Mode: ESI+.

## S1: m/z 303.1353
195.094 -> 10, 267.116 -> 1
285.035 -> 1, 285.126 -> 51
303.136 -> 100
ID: Best ion formula, uncertain: C16H19N2O4+. This scan alone may not settle the call. Confidence 0.56. Observed at 663 s.
Annotated peaks: 195.094 = C13H11N2+ | 285.126 = C16H17N2O3+ (H2O lost) | 303.136 = C16H19N2O4+ (precursor)

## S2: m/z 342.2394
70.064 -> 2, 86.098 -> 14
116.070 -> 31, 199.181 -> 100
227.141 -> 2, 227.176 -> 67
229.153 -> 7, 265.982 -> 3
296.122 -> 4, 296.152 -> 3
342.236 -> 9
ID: Tentatively Ile-Ile-Pro, CCC(C)C(N)C(=O)NC(C(=O)N1CCCC1C(=O)O)C(C)CC or a related isomer (C17H31N3O4, [M+H]+). Confidence 0.51. Observed at 666 s.
Structure candidates for C17H31N3O4 [M+H]+, most likely first: Ile-Ile-Pro, CCC(C)C(N)C(=O)NC(C(=O)N1CCCC1C(=O)O)C(C)CC (10%) | Ile-Leu-Pro, CCC(C)C(N)C(=O)NC(CC(C)C)C(=O)N1CCCC1C(=O)O (7%) | Leu-Leu-Pro, CC(C)CC(N)C(=O)NC(CC(C)C)C(=O)N1CCCC1C(=O)O (6%) | Leu-Ile-Pro, CCC(C)C(NC(=O)C(N)CC(C)C)C(=O)N1CCCC1C(=O)O (6%) | other (71%)
Annotated peaks: 86.098 = C5H12N+ | 116.070 = C5H10NO2+ | 199.181 = C11H23N2O+ | 227.176 = C12H23N2O2+ | 229.153 = C11H21N2O3+ | 342.236 = C17H32N3O4+ (precursor)

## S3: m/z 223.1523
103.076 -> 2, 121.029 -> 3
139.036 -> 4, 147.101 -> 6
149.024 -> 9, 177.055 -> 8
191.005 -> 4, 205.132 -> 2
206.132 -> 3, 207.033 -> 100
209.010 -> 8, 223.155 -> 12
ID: Reads as siloxane background ion. Confidence 0.95. Observed at 670 s.

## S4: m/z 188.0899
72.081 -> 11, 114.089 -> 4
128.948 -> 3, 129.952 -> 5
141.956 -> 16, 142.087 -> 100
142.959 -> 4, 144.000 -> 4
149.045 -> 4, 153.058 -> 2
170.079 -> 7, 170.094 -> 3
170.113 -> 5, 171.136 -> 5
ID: Ion C8H14NO4+, likely [M+H]+ of C8H13NO4; structure open. Class: Carboxylic acids and derivatives. Confidence 0.80. Observed at 672 s.
Annotated peaks: 72.081 = C4H10N+ | 142.087 = C7H12NO2+ (CH2O2 lost)

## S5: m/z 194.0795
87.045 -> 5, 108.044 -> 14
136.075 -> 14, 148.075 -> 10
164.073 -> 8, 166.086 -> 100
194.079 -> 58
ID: Best ion formula, uncertain: C10H12NO3+. Confidence 0.62. Observed at 672 s.
Annotated peaks: 87.045 = C4H7O2+ | 108.044 = C6H6NO+ (C4H6O2 lost) | 136.075 = C8H10NO+ (C2H2O2 lost) | 148.075 = C9H10NO+ (CH2O2 lost) | 166.086 = C9H12NO2+ (CO lost)

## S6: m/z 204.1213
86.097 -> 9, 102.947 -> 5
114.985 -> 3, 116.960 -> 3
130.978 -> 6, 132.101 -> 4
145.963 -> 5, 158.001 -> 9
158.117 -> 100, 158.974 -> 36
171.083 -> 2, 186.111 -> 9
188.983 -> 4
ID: Best ion formula, uncertain: C9H18NO4+. Class: Carboxylic acids and derivatives. Confidence 0.86. Observed at 673 s.
Annotated peaks: 86.097 = C5H12N+ | 158.117 = C8H16NO2+ (CH2O2 lost) | 186.111 = C9H16NO3+ (H2O lost)

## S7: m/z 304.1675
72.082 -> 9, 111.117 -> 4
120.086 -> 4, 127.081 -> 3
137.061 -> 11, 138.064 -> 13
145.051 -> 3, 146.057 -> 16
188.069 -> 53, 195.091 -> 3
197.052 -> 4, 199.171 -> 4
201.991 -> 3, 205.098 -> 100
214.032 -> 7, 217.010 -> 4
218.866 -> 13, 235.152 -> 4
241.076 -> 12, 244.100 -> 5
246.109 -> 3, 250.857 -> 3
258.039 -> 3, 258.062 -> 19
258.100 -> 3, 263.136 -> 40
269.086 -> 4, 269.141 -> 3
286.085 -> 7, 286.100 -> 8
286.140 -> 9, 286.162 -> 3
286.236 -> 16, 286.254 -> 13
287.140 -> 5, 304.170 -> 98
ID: Tentatively Val-trp, CC(C)C(N)C(=O)NC(Cc1c[nH]c2ccccc12)C(=O)O or a related isomer (C16H21N3O3, [M+H]+). Confidence 0.51. Observed at 674 s.
Structure candidates for C16H21N3O3 [M+H]+, most likely first: Val-trp, CC(C)C(N)C(=O)NC(Cc1c[nH]c2ccccc12)C(=O)O (51%) | 2-(2-aminopentanoylamino)-3-(1H-indol-3-yl)propanoic acid, CCCC(N)C(=O)NC(Cc1c[nH]c2ccccc12)C(=O)O (8%) | other (41%)
Annotated peaks: 72.082 = C4H10N+ | 111.117 = C8H15+ | 137.061 = C8H9O2+ | 146.057 = C4H8N3O3+ | 188.069 = C11H10NO2+ | 205.098 = C11H13N2O2+ (C5H9NO lost) | 244.100 = C14H14NO3+ (C2H8N2 lost) | 287.140 = C16H19N2O3+ (NH3 lost)

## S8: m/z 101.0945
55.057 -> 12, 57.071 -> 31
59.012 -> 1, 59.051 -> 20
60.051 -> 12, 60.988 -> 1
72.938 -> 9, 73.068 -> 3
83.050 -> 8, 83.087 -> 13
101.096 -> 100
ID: Ion C6H13O+, likely [M+H]+ of C6H12O; structure open. Confidence 0.70. Observed at 676 s.
Structure candidates for C6H12O [M+H]+, most likely first: 2-Methylpentanal, CCCC(C)C=O (10%) | 1-ethyl-2-methylcyclopropan-1-ol, CCC1(O)CC1C (10%) | n-Butyl vinyl ether, C=COCCCC (10%) | 1,2,3-trimethylcyclopropan-1-ol, CC1C(C)C1(C)O (9%) | 4-methylpentanal, CC(C)CCC=O (5%) | other (56%)
Annotated peaks: 57.071 = C4H9+ (C2H4O lost) | 59.051 = C3H7O+ (C3H6 lost) | 83.087 = C6H11+ (H2O lost) | 101.096 = C6H13O+ (precursor)

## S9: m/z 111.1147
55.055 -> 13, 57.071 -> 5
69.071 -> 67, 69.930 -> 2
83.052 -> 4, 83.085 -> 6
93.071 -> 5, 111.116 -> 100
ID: Best ion formula, uncertain: C8H15+. Confidence 0.82. Observed at 676 s.
Annotated peaks: 55.055 = C4H7+ (C4H8 lost) | 57.071 = C4H9+ (C4H6 lost) | 69.071 = C5H9+ (C3H6 lost) | 83.085 = C6H11+ (C2H4 lost) | 111.116 = C8H15+ (precursor)

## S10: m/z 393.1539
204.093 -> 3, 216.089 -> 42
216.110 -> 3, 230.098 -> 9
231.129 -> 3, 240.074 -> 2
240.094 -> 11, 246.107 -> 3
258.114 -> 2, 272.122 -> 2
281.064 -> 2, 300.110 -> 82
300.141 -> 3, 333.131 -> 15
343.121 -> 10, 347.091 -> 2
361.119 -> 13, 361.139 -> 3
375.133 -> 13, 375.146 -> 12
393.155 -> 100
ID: Tentatively COC(=O)NC(C(=O)OC)C(O)Cc1c(C)nc2n(C)c3nc[nH]c3c(=O)n12 (C16H20N6O6, [M+H]+). Confidence 0.61. Observed at 681 s.
Structure candidates for C16H20N6O6 [M+H]+, most likely first: COC(=O)NC(C(=O)OC)C(O)Cc1c(C)nc2n(C)c3nc[nH]c3c(=O)n12 (61%) | COC(=O)NC(CC(O)c1c(C)nc2n(C)c3nc[nH]c3c(=O)n12)C(=O)OC (in silico) (3%) | other (36%)
Annotated peaks: 240.094 = C5H14N5O6+ | 300.110 = C14H14N5O3+ (C2H7NO3 lost) | 333.131 = C14H17N6O4+ (C2H4O2 lost) | 375.146 = C16H19N6O5+ (H2O lost) | 393.155 = C16H21N6O6+ (precursor)

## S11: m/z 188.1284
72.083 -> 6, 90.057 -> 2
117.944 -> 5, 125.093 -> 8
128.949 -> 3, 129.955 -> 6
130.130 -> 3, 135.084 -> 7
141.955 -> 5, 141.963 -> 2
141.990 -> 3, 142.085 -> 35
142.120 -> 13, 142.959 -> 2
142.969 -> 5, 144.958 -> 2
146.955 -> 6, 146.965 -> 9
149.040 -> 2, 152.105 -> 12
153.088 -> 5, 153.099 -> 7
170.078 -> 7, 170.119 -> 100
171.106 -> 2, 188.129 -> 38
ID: Ion C9H18NO3+, likely [M+H]+ of C9H17NO3; structure open. Confidence 0.83. Observed at 694 s.
Annotated peaks: 170.119 = C9H16NO2+ (H2O lost) | 188.129 = C9H18NO3+ (precursor)

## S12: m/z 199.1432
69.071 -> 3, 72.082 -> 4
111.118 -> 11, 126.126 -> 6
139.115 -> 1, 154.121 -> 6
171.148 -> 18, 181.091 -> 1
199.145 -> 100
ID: Ion C10H19N2O2+, likely [M+H]+ of C10H18N2O2; structure open. Confidence 0.81. Observed at 694 s.
Structure candidates, most likely first: 3,6-Diisopropylpiperazine-2,5-dione, CC(C)C1NC(=O)C(C(C)C)NC1=O as [M+H]+ (48%) | 3,6-diethyl-3,6-dimethylpiperazine-2,5-dione, CCC1(C)NC(=O)C(C)(CC)NC1=O as [M+H]+ (6%) | 3-propan-2-yl-6-propylpiperazine-2,5-dione, CCCC1NC(=O)C(C(C)C)NC1=O as [M+H]+ (6%) | Valylvaline, CC(C)C(N)C(=O)NC(C(=O)O)C(C)C as [M+H-H2O]+ (3%) | 3-ethyl-3-methyl-6-propan-2-ylpiperazine-2,5-dione, CCC1(C)NC(=O)C(C(C)C)NC1=O as [M+H]+ (3%) | other (34%)
Annotated peaks: 69.071 = C5H9+ | 72.082 = C4H10N+ | 111.118 = C8H15+ (C2H4N2O2 lost) | 126.126 = C8H16N+ (C2H3NO2 lost) | 154.121 = C9H16NO+ (CH3NO lost) | 171.148 = C9H19N2O+ (CO lost) | 199.145 = C10H19N2O2+ (precursor)

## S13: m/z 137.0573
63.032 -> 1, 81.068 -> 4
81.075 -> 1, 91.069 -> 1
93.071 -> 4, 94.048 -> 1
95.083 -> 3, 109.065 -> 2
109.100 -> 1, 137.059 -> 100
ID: Best ion formula, uncertain: C6H10NaO2+. This ion alone may not settle the call. Observed at 700 s.

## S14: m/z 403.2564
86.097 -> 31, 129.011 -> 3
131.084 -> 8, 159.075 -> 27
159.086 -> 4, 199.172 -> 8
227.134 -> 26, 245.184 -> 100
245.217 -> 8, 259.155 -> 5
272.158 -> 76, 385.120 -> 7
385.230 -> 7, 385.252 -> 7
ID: Ion C18H35N4O6+, likely [M+H]+ of C18H34N4O6; structure open. Confidence 0.74. Observed at 702 s.
Annotated peaks: 86.097 = C5H12N+ | 131.084 = C10H11+ | 159.075 = C6H11N2O3+ | 199.172 = C12H23O2+ | 227.134 = C6H19N4O5+ | 245.184 = C12H25N2O3+ | 259.155 = C13H23O5+ | 272.158 = C12H22N3O4+

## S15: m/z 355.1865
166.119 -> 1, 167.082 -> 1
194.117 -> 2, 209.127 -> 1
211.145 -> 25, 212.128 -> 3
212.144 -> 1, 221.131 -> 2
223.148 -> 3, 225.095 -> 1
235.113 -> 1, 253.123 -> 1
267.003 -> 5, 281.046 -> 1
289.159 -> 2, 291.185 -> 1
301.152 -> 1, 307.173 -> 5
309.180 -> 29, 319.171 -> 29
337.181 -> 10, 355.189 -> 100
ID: Ion C17H27N2O6+, likely [M+H]+ of C17H26N2O6; structure open. Confidence 0.84. Observed at 704 s.
Structure candidates for C17H26N2O6 [M+H]+, most likely first: CC(C)CC1C(=O)N2CCCC2C2(O)OC(C(=O)O)(C(C)C)C(=O)N12 (14%) | other (86%)
Annotated peaks: 194.117 = C11H16NO2+ | 211.145 = C11H19N2O2+ | 212.128 = C11H18NO3+ | 221.131 = C12H17N2O2+ | 309.180 = C16H25N2O4+ (CH2O2 lost) | 355.189 = C17H27N2O6+ (precursor)

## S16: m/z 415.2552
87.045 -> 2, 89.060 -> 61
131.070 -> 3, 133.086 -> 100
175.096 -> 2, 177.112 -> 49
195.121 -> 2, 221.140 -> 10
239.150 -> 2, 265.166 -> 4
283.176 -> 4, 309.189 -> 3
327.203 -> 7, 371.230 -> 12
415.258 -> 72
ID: [M+H]+ of C18H38O10, probably Nonaethylene glycol, OCCOCCOCCOCCOCCOCCOCCOCCOCCO. Class: Organooxygen compounds. Confidence 0.85. Observed at 711 s.
Structure candidates for C18H38O10 [M+H]+, most likely first: Nonaethylene glycol, OCCOCCOCCOCCOCCOCCOCCOCCOCCO (85%) | other (15%)
Annotated peaks: 89.060 = C4H9O2+ | 133.086 = C6H13O3+ | 177.112 = C8H17O4+ | 221.140 = C10H21O5+ | 265.166 = C12H25O6+ | 327.203 = C14H31O8+ (C4H8O2 lost) | 371.230 = C16H35O9+ (C2H4O lost) | 415.258 = C18H39O10+ (precursor)

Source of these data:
Organism: Aspergillus sydowii
MS platform: TripleTOF 5600
Study design: Aspergillus sydowii was grown at optimal (1 M) and saturated (5.13 M) NaCl to study the metabolome under hypersaline stress. Culture supernatants were compared with their matching salt media controls without the fungus.
This injection: material: culture supernatant; time: 4 days; treatment: 5.13 M NaCl; method: TripleTOF 5600+ positive, Phenyl-Hexyl nanoLC; strain: EXF-12860
Dataset: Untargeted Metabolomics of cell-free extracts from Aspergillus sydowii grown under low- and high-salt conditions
Keywords: untargeted metabolomics, exometabolome, aspergillus
